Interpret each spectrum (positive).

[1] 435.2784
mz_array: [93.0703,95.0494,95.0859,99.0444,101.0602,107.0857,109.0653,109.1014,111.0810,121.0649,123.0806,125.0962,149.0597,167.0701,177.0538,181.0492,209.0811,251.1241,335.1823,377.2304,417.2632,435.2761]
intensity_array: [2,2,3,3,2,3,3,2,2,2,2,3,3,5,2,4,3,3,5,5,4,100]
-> By mass alone: 121.0649 C8H9O+, 111.0810 C7H11O+, 109.1014 C8H13+, 109.0653 C7H9O+, 107.0857 C8H11+, 101.0602 C5H9O2+, 99.0444 C5H7O2+, 95.0859 C7H11+, 95.0494 C6H7O+, 93.0703 C7H9+. No confident formula. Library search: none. Retention 3.6 min.

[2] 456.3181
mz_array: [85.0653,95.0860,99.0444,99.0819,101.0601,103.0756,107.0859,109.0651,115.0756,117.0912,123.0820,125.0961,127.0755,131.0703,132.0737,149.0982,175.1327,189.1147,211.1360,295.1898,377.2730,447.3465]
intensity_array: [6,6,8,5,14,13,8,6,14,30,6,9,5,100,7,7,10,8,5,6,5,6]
annotation: ["C5H9O+","C7H11+","C5H7O2+",null,"C5H9O2+","C5H11O2+","C8H11+","C7H9O+","C6H11O2+","C6H13O2+",null,null,"C7H11O2+","C6H11O3+",null,null,"C9H19O3+",null,null,null,null,null]
-> Ion C21H46NO9+, likely [M+NH4]+ of C21H42O9; structure open. Class: Organooxygen compounds. A better scan would help confirm this. Retention 3.6 min.
Candidates for C21H42O9 [M+NH4]+, with the chance of each: CC(O)COC(C)COC(C)COC(C)COC(C)COC(C)COC(C)C(=O)O (in silico) (0.15); CC(O)COC(C)COC(C)COC(C)COC(C)COC(C)COCCC(=O)O (0.06); none of these (0.79)

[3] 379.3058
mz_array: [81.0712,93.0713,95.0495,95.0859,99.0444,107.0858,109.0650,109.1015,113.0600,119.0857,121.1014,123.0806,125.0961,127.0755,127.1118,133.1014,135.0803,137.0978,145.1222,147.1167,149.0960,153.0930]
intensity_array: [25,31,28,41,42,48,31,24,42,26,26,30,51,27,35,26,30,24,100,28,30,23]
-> Tentative formulas, best first: C20H43O6+ (score 0.52, explains 87%). Top candidate: [M+H]+ of C20H42O6. If C20H43O6+: fragments: 149.0960 C10H13O+, 147.1167 C11H15+, 145.1222 C8H17O2+, 133.1014 C10H13+, 127.1118 C8H15O+, 127.0755 C7H11O2+, 121.1014 C9H13+, 119.0857 C9H11+, 113.0600 C6H9O2+, 109.1015 C8H13+, 109.0650 C7H9O+, 107.0858 C8H11+, 99.0444 C5H7O2+, 95.0859 C7H11+, 95.0495 C6H7O+. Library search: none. Retention 3.7 min.

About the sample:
Listed for the study as a whole: Homo sapiens, environmental samples
MS platform: Orbitrap (Q-Exactive)
Preparation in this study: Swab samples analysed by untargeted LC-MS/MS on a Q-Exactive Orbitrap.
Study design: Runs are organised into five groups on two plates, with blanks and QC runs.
Material: swab
